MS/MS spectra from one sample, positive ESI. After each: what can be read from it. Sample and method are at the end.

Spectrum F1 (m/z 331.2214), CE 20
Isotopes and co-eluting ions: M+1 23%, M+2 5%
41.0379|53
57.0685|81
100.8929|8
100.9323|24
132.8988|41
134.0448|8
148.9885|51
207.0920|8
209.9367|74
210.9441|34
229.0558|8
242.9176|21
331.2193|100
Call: By mass alone: 134.0448 C5H4N5+, 41.0379 C3H5+. No confident formula. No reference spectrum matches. Retention time: 28.3 min.

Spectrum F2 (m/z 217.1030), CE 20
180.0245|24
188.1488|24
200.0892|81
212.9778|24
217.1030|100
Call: Likely inorganic or metal-containing ion. A better scan would help confirm this. Retention time: 28.4 min.

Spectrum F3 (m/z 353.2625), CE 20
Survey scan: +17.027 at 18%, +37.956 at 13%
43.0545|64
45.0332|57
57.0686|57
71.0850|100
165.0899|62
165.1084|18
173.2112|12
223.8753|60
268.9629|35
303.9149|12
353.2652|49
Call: By mass alone: 71.0850 C5H11+, 45.0332 C2H5O+. No confident formula. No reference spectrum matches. Retention time: 28.3 min.

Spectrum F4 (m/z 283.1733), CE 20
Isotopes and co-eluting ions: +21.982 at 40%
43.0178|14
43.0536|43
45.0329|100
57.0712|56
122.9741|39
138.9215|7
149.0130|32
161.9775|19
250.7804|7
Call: Composition C12H27O7+; not identified further. A better scan would help confirm this. Retention time: 28.4 min.
Ranked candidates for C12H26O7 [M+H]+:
- Hexaethylene glycol, OCCOCCOCCOCCOCCOCCO 0.30
- other 0.70
Peaks:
- 43.0178 = C2H3O+
- 43.0536 = C3H7+
- 45.0329 = C2H5O+

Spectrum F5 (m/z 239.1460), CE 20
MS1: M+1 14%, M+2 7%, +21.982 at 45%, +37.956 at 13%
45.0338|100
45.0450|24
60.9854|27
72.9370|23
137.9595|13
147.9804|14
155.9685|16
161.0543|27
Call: Composition C10H23O6+; not identified further. A better scan would help confirm this. Some main peaks are unassigned, so the spectrum may be mixed. Retention time: 28.4 min.

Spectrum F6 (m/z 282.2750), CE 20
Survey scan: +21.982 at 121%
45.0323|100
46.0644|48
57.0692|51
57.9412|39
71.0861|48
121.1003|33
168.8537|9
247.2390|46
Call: Precursor loses H2O + NH3 to 247.2390. By mass alone: 57.0692 C4H9+, 46.0644 C2H8N+. No confident formula. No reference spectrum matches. Retention time: 28.3 min.

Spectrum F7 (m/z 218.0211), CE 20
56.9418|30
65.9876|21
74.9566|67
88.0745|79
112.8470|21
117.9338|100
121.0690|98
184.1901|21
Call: Likely inorganic or metal-containing ion. A better scan would help confirm this. Retention time: 28.3 min.

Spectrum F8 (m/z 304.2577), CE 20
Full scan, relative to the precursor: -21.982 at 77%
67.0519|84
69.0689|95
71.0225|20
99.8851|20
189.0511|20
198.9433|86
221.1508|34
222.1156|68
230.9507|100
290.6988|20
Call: Ion formula probably C18H35NNaO+. Another ion of the same compound would help confirm this. Some main peaks are unassigned, so the spectrum may be mixed. Retention time: 28.4 min.

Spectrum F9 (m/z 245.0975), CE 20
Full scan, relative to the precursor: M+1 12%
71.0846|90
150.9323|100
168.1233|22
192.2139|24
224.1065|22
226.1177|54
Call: By mass alone: 71.0846 C5H11+. No confident formula. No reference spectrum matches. Retention time: 28.4 min.

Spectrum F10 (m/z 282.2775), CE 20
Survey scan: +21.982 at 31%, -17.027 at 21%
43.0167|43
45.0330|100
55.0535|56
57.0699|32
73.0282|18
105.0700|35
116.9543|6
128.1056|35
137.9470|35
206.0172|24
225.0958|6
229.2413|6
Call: Composition C18H36NO+; not identified further. A better scan would help confirm this. Retention time: 28.3 min.
Peaks:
- 43.0167 = C2H3O+
- 45.0330 = C2H5O+
- 55.0535 = C4H7+
- 57.0699 = C4H9+
- 105.0700 = C8H9+
- 128.1056 = C7H14NO+

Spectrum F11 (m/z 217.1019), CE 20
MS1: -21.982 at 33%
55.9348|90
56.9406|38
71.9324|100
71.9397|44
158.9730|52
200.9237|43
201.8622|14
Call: Likely inorganic or metal-containing ion. A better scan would help confirm this. Retention time: 28.4 min.

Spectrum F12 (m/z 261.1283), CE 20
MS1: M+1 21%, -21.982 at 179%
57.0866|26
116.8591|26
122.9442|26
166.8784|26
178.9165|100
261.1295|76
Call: Composition C10H22NaO6+; not identified further. Another ion of the same compound would help confirm this. Some main peaks are unassigned, so the spectrum may be mixed. Retention time: 28.3 min.

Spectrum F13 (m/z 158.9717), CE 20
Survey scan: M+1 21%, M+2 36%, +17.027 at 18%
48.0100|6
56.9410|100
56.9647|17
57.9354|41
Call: Likely inorganic or metal-containing ion. Retention time: 28.3 min.

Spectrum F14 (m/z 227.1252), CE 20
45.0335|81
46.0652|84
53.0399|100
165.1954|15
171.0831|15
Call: By mass alone: 46.0652 C2H8N+, 45.0335 C2H5O+. No confident formula. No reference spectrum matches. Retention time: 28.4 min.

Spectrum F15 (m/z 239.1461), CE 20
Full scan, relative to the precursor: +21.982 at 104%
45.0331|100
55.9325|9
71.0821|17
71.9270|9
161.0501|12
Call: Ion C10H23O6+, likely [M+H]+ of C10H22O6; structure open. Likely class: Organooxygen compounds. A better scan would help confirm this. Retention time: 28.4 min.
Ranked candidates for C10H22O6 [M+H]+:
- pentaethylene glycol, OCCOCCOCCOCCOCCO 0.24
- other 0.76
Peaks:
- 45.0331 = C2H5O+

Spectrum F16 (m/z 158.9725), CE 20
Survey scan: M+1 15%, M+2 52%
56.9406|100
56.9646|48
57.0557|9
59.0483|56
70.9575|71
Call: Likely inorganic or metal-containing ion. Retention time: 28.3 min.

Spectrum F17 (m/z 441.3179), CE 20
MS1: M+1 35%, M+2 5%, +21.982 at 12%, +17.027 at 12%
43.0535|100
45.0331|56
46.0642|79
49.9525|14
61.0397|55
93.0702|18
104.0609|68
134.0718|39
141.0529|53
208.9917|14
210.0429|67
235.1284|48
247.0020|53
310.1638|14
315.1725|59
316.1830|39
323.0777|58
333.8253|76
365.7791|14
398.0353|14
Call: Ion formula probably C25H45O6+. A better scan would help confirm this. Some main peaks are unassigned, so the spectrum may be mixed. Retention time: 28.3 min.

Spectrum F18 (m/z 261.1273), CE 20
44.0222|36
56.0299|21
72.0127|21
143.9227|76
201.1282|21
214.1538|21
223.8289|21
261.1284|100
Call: Ion formula probably C10H22NaO6+. Another ion of the same compound would help confirm this. Some main peaks are unassigned, so the spectrum may be mixed. The spectrum may be mixed. Retention time: 28.4 min.

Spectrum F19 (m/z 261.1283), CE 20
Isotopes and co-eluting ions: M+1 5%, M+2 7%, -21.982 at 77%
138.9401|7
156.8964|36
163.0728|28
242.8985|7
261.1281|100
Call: Composition C10H22NaO6+; not identified further. Another ion of the same compound would help confirm this. Retention time: 28.4 min.

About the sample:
Sample origin: Homo sapiens
Acquired on: Bruker TIMS tof MS
Extract: FASP residue (concentrate)
Material: urine
This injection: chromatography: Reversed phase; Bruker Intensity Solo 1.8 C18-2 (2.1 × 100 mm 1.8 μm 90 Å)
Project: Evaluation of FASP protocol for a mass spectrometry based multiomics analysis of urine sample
